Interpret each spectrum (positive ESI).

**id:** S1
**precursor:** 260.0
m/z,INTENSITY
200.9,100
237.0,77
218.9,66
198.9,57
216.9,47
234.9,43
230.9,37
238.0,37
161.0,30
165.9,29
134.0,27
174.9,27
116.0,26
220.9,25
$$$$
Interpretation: Likely inorganic or metal-containing ion. Estimated probability 0.65. Retention time: 4.4 min.

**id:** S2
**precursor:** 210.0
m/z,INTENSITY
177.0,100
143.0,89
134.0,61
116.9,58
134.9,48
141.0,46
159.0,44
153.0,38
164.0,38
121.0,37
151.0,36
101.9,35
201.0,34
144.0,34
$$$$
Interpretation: Likely inorganic or metal-containing ion. Estimated probability 0.65. Retention time: 4.5 min.

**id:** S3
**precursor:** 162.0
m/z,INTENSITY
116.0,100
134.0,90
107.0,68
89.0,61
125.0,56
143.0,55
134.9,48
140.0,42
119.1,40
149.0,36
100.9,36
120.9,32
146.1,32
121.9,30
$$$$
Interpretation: Likely inorganic or metal-containing ion. Estimated probability 0.65. Retention time: 4.6 min.

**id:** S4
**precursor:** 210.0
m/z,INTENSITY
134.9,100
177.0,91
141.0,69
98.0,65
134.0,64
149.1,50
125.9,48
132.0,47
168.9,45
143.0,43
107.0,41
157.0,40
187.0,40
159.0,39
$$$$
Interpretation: Likely inorganic or metal-containing ion. Estimated probability 0.65. Retention time: 4.6 min.

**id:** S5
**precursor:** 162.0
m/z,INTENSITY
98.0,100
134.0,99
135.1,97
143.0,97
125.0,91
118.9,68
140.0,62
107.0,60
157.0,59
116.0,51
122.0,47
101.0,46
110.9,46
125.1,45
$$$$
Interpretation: Likely inorganic or metal-containing ion. Estimated probability 0.65. Retention time: 4.6 min.

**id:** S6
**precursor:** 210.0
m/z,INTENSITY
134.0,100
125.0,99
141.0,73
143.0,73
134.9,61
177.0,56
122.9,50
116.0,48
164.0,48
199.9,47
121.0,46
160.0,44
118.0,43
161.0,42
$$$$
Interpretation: Likely inorganic or metal-containing ion. Estimated probability 0.65. Retention time: 4.6 min.

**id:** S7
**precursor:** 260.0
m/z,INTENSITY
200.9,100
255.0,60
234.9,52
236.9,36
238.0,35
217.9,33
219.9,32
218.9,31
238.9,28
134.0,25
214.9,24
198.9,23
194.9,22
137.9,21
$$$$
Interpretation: Likely inorganic or metal-containing ion. Estimated probability 0.65. Retention time: 4.6 min.

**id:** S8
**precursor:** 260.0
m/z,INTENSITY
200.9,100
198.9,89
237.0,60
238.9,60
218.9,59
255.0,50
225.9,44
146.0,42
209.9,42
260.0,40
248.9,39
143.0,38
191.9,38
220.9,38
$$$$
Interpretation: Likely inorganic or metal-containing ion. Estimated probability 0.65. Retention time: 4.6 min.

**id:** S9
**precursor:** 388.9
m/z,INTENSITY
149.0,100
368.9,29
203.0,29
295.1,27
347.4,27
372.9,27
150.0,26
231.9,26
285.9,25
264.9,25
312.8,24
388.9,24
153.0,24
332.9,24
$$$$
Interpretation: Likely inorganic or metal-containing ion. Estimated probability 0.65. Retention time: 4.6 min.

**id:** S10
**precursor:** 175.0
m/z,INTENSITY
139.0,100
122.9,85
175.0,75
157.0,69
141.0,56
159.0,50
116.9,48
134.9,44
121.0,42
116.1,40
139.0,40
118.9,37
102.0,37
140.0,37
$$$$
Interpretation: Likely inorganic or metal-containing ion. Estimated probability 0.65. Retention time: 4.6 min.

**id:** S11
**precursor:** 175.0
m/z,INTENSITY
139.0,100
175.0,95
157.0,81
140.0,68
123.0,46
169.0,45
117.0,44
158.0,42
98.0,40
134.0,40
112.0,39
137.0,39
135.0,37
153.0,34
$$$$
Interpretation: Likely inorganic or metal-containing ion. Estimated probability 0.65. Retention time: 4.7 min.

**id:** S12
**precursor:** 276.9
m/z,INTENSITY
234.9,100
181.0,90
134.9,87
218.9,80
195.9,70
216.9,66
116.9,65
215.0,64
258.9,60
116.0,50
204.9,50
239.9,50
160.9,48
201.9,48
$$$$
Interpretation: Likely inorganic or metal-containing ion. Estimated probability 0.65. Retention time: 4.7 min.

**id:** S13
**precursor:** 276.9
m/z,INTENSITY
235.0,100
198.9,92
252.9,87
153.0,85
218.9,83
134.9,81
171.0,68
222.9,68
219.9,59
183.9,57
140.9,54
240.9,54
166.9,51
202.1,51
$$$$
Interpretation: Likely inorganic or metal-containing ion. Estimated probability 0.65. Retention time: 4.8 min.

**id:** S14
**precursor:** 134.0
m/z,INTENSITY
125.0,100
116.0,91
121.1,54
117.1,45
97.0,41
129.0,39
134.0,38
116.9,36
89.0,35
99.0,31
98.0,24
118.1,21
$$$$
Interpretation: Likely inorganic or metal-containing ion. Estimated probability 0.65. Retention time: 4.8 min.

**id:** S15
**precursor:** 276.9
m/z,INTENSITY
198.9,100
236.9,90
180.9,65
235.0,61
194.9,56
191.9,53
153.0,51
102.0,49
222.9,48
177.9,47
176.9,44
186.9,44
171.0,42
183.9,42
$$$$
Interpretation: Likely inorganic or metal-containing ion. Estimated probability 0.65. Retention time: 4.8 min.

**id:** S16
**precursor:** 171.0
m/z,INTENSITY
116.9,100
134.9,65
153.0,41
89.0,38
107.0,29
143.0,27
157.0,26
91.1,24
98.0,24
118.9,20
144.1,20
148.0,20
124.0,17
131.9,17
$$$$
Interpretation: Likely inorganic or metal-containing ion. Estimated probability 0.65. Retention time: 4.8 min.

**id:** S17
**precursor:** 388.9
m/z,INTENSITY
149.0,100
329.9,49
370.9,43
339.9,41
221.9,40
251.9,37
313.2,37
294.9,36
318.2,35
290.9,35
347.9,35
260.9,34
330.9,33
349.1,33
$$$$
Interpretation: Likely inorganic or metal-containing ion. Estimated probability 0.65. Retention time: 4.8 min.

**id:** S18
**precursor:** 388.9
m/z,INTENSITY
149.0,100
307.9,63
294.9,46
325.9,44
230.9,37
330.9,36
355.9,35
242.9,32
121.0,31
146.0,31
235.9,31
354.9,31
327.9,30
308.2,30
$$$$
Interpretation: Likely inorganic or metal-containing ion. Estimated probability 0.65. Retention time: 4.9 min.

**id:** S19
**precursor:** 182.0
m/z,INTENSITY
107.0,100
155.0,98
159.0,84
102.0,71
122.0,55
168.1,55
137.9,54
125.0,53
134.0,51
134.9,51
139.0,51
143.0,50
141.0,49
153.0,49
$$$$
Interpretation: Likely inorganic or metal-containing ion. Estimated probability 0.65. Retention time: 4.9 min.

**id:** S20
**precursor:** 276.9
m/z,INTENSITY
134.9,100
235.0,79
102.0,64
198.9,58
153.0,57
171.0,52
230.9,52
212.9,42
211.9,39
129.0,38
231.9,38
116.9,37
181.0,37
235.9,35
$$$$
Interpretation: Likely inorganic or metal-containing ion. Estimated probability 0.65. Retention time: 5.0 min.

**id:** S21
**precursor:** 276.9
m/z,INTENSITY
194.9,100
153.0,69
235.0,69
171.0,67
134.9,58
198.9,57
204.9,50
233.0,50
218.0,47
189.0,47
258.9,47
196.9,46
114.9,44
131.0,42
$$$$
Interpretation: Likely inorganic or metal-containing ion. Estimated probability 0.65. Retention time: 5.1 min.

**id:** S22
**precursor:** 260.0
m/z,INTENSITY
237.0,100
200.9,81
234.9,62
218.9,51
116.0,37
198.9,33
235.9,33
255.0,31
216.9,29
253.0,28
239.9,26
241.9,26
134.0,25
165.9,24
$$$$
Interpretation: Likely inorganic or metal-containing ion. Estimated probability 0.65. Retention time: 5.2 min.

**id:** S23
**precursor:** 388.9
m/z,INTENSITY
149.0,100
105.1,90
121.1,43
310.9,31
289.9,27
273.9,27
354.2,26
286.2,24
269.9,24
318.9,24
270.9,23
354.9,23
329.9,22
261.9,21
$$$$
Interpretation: Likely inorganic or metal-containing ion. Estimated probability 0.65. Retention time: 5.2 min.

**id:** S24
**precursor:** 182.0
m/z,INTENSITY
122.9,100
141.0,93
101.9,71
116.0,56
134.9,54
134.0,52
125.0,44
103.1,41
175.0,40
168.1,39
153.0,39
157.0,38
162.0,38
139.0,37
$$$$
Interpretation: Likely inorganic or metal-containing ion. Estimated probability 0.65. Retention time: 5.2 min.

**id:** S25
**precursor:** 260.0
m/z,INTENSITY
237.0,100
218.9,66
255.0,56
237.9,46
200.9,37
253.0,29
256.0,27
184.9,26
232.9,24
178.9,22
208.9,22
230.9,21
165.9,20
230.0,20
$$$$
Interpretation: Likely inorganic or metal-containing ion. Estimated probability 0.65. Retention time: 5.2 min.

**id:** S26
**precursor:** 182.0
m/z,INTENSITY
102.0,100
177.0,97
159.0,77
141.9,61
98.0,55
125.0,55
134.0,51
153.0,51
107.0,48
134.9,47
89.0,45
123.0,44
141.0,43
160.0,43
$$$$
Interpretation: Likely inorganic or metal-containing ion. Estimated probability 0.65. Retention time: 5.2 min.

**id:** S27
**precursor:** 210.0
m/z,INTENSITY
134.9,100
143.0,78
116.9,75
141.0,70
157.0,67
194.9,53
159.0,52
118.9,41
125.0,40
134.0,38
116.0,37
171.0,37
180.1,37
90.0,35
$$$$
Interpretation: Likely inorganic or metal-containing ion. Estimated probability 0.65. Retention time: 5.3 min.

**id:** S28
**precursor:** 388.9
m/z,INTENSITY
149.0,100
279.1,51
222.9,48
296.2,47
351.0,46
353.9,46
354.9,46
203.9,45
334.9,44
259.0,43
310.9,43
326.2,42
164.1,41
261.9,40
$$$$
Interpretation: Likely inorganic or metal-containing ion. Estimated probability 0.65. Retention time: 5.3 min.

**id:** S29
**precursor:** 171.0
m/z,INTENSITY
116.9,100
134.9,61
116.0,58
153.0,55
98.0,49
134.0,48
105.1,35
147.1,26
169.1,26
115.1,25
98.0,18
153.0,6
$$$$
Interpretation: Likely inorganic or metal-containing ion. Estimated probability 0.80. Retention time: 5.3 min.

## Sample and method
Organism: Homo sapiens
Acquired on: maXis
Run details: clinical group: cystic fibrosis; extract: ethyl acetate then methanol; material: sputum; method: Bruker maXis qTOF, positive mode, LC-MS/MS
Data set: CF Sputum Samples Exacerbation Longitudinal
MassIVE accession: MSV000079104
